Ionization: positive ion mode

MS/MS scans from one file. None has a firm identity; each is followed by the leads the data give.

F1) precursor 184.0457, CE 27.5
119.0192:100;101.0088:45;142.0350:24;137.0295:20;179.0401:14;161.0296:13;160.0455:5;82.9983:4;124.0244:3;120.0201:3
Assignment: Likely magnesium adduct ion: MgC6H10NO4+. Confidence 0.63.

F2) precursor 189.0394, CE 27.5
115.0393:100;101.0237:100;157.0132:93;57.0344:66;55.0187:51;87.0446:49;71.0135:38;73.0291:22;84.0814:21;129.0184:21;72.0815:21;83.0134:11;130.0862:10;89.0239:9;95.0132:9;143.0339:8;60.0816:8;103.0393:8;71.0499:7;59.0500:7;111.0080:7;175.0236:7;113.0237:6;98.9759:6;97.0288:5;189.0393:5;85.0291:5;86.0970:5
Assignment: Neutral losses: CH4O to 157.0132, C2H4O2 to 129.0184, C2H2O3 to 115.0393. By mass alone: 157.0132 C6H5O5+, 143.0339 C6H7O4+, 129.0184 C5H5O4+, 115.0393 C5H7O3+, 113.0237 C5H5O3+, 111.0080 C5H3O3+, 103.0393 C4H7O3+, 101.0237 C4H5O3+, 97.0288 C5H5O2+, 95.0132 C5H3O2+, 89.0239 C3H5O3+, 87.0446 C4H7O2+, 83.0134 C4H3O2+. No confident formula. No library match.

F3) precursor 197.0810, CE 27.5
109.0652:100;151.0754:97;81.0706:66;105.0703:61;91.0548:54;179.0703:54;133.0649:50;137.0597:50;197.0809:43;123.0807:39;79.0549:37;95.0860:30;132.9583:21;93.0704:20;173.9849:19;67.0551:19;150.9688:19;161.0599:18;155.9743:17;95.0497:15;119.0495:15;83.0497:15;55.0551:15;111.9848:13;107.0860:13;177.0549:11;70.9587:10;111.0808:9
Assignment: Likely formula C10H12O4 ([M+H]+, ion C10H13O4+). Confidence 0.84.
Peak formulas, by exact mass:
  55.0551 = C4H7+
  67.0551 = C5H7+
  79.0549 = C6H7+
  81.0706 = C6H9+
  83.0497 = C5H7O+
  91.0548 = C7H7+
  93.0704 = C7H9+
  95.0497 = C6H7O+
  95.0860 = C7H11+
  105.0703 = C8H9+ (C2H4O4 lost)
  107.0860 = C8H11+ (C2H2O4 lost)
  109.0652 = C7H9O+ (C3H4O3 lost)
  111.0808 = C7H11O+ (C3H2O3 lost)
  119.0495 = C8H7O+ (C2H6O3 lost)
  123.0807 = C8H11O+ (C2H2O3 lost)
  133.0649 = C9H9O+ (CH2O2 + H2O lost)
  137.0597 = C8H9O2+ (C2H4O2 lost)
  151.0754 = C9H11O2+ (CH2O2 lost)
  161.0599 = C10H9O2+ (2 H2O lost)
  179.0703 = C10H11O3+ (H2O lost)
  197.0809 = C10H13O4+ (precursor)
